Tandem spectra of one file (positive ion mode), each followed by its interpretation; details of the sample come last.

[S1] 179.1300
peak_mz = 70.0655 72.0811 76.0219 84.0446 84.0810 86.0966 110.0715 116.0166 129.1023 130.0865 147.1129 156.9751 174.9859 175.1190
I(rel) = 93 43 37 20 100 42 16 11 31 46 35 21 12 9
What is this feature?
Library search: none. No formula scored well. Fragments with one fitting formula: 110.0715 C5H8N3+, 86.0966 C5H12N+, 84.0810 C5H10N+, 72.0811 C4H10N+, 70.0655 C4H8N+. Commonly read as 110.0715 (histidine immonium), 86.0966 (leucine or isoleucine immonium), 84.0810 (lysine or pipecolate immonium), though other structures fit. Eluted at 0.3 min.

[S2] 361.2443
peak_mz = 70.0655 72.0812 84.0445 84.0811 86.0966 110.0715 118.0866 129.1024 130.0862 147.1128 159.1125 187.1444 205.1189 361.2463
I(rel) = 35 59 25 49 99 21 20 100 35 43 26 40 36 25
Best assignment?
[M+H]+ of C16H32N4O5; a weak lead is threonylisoleucyllysine, CCC(C)C(NC(=O)C(N)C(C)O)C(=O)NC(CCCCN)C(=O)O or something close to it. Class: Polypeptides. Eluted at 1.5 min.
Peak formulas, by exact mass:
  361.2463 C16H33N4O5+ (precursor)
  205.1189 C8H17N2O4+
  187.1444 C9H19N2O2+
  159.1125 C7H15N2O2+
  147.1128 C6H15N2O2+
  130.0862 C6H12NO2+
  129.1024 C6H13N2O+
  118.0866 C5H12NO2+
  110.0715 C5H8N3+
  86.0966 C5H12N+
  84.0811 C5H10N+
  84.0445 C4H6NO+
  72.0812 C4H10N+
  70.0655 C4H8N+
Ranked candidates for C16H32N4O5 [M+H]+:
  threonylisoleucyllysine, CCC(C)C(NC(=O)C(N)C(C)O)C(=O)NC(CCCCN)C(=O)O, p=0.08
  threonylleucyllysine, CC(C)CC(NC(=O)C(N)C(C)O)C(=O)NC(CCCCN)C(=O)O, p=0.08
  not listed, p=0.84

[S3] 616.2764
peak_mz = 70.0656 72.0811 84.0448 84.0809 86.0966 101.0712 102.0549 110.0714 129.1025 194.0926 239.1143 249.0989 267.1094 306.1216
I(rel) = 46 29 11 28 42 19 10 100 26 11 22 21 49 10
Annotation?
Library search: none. Formula candidates: C33H38N5O7+ (score 0.09, explains 97%). Fragments with one fitting formula: 129.1025 C6H13N2O+, 110.0714 C5H8N3+, 102.0549 C4H8NO2+, 101.0712 C4H9N2O+, 86.0966 C5H12N+, 84.0809 C5H10N+, 84.0448 C4H6NO+, 72.0811 C4H10N+, 70.0656 C4H8N+. Commonly read as 110.0714 (histidine immonium), 86.0966 (leucine or isoleucine immonium), 84.0809 (lysine or pipecolate immonium), though other structures fit. Eluted at 2.0 min.

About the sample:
Source: Mus musculus
MS platform: Q Exactive
Preparation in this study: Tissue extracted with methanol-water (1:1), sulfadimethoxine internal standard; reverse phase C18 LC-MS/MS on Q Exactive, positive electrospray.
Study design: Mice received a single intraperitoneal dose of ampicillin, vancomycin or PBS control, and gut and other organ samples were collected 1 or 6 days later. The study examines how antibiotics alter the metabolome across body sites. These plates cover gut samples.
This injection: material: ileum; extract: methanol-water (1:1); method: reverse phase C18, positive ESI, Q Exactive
Study: ABX 3D Mouse Plates 1-16
Repository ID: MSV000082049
